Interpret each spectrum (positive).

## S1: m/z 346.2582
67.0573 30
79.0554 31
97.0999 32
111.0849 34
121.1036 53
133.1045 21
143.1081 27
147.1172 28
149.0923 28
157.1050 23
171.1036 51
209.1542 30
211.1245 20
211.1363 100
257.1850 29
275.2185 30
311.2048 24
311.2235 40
Ion formula probably C18H36NO5+. Much of the strong signal is not assigned to this ion. Observed at 1335 s.

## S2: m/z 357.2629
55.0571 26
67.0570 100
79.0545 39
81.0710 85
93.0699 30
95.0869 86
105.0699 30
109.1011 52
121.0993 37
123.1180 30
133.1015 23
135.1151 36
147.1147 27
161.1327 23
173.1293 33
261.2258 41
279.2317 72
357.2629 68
Low-mass fragments fit 161.1327 C12H17+, 133.1015 C10H13+, 123.1180 C9H15+, 109.1011 C8H13+, 105.0699 C8H9+, 93.0699 C7H9+, 81.0710 C6H9+, 79.0545 C6H7+. Observed at 1354 s.

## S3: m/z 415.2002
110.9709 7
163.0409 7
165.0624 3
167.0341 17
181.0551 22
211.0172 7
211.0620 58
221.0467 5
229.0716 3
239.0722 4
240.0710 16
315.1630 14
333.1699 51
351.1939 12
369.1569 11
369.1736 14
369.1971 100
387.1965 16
Tentative formulas, best first: C18H31N4O5S+, score 0.18. Losses from the precursor: CH2O2 to 369.1971. Observed at 1323 s.

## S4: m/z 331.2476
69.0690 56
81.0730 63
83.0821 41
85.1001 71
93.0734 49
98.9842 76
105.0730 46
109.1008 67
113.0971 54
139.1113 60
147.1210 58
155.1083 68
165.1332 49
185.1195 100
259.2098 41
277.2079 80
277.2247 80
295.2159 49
Ion formula probably C18H35O5+. Much of the strong signal is not assigned to this ion. Observed at 1337 s.

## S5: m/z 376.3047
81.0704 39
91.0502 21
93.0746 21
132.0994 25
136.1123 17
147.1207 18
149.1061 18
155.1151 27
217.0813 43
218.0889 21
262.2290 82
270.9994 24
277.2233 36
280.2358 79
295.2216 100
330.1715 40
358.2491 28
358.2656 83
Low-mass fragments fit 136.1123 C9H14N+, 81.0704 C6H9+. Observed at 1356 s.

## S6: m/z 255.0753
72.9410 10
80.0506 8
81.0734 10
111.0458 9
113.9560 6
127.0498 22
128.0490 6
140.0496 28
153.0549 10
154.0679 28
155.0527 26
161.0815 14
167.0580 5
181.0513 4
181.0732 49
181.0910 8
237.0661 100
Likely formula C14H10N2O3 ([M+H]+, ion C14H11N2O3+). Observed at 1324 s.

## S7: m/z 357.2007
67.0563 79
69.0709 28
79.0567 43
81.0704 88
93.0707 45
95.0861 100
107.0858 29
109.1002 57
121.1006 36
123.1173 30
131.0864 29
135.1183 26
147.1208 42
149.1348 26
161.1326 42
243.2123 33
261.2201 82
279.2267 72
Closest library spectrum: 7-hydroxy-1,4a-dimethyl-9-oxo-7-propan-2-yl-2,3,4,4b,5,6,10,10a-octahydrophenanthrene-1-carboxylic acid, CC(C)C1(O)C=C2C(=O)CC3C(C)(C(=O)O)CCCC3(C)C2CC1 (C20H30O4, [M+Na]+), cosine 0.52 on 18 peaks; too weak to name it. Low-mass fragments fit 161.1326 C12H17+, 131.0864 C10H11+, 123.1173 C9H15+, 107.0858 C8H11+, 95.0861 C7H11+, 93.0707 C7H9+, 81.0704 C6H9+, 69.0709 C5H9+. Observed at 1357 s.

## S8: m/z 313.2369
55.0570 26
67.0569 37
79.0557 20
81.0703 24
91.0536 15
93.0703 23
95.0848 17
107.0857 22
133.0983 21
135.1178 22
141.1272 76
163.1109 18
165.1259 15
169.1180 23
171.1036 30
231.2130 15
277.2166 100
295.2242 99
The ion is C18H33O4+. This scan alone may not settle the call. Observed at 1352 s.

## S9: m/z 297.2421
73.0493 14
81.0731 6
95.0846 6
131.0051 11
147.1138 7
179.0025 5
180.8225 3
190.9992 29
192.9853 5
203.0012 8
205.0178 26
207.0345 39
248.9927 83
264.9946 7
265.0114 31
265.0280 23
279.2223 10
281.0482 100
Reads as siloxane background ion. Observed at 1341 s.

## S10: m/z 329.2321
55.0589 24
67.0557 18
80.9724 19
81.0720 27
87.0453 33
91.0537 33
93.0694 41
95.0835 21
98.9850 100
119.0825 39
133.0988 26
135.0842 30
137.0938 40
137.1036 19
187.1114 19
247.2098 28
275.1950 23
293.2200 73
Ion formula probably C18H33O5+. Much of the strong signal is not assigned to this ion. Observed at 1356 s.

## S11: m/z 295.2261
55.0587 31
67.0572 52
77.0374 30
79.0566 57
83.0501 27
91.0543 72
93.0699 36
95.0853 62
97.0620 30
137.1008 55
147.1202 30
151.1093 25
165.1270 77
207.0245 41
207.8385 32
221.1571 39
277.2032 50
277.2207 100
The ion is C18H31O3+. Much of the strong signal is not assigned to this ion. Observed at 1322 s.

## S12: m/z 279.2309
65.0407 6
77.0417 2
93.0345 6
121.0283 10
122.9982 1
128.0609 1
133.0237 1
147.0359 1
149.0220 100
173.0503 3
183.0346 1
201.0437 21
Ion formula probably C18H31O2+. The call may need more than this one scan. Much of the strong signal is not assigned to this ion. Observed at 1341 s.

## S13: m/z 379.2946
67.0585 6
72.0826 10
81.0738 5
91.0560 6
129.0697 6 C10H9+
147.0805 15 C10H11O+
161.0994 6
175.0771 7
175.1082 9 C7H15N2O3+
194.1874 7
227.1826 9
245.1934 12
255.1769 12
273.1875 18
290.2091 11
344.2533 51
361.2863 100 C22H37N2O2+ (H2O lost)
379.2968 17 precursor
Ion formula probably C22H39N2O3+. This scan alone may not settle the call. Observed at 1343 s.

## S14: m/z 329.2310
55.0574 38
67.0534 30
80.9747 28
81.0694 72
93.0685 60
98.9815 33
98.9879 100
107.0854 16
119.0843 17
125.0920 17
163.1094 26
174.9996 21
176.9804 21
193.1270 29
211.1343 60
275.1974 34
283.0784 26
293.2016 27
Ion formula probably C18H33O5+. Much of the strong signal is not assigned to this ion. Observed at 1334 s.

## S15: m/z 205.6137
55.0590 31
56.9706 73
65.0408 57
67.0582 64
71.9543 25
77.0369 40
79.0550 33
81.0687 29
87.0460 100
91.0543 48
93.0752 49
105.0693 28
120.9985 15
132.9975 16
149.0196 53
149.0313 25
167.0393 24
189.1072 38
Unknown. Observed at 1322 s.

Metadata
Source given for the study: vinegar
MS platform: Agilent 5977B,  TripleTOF5600
This injection: material: commercial vinegar
Project: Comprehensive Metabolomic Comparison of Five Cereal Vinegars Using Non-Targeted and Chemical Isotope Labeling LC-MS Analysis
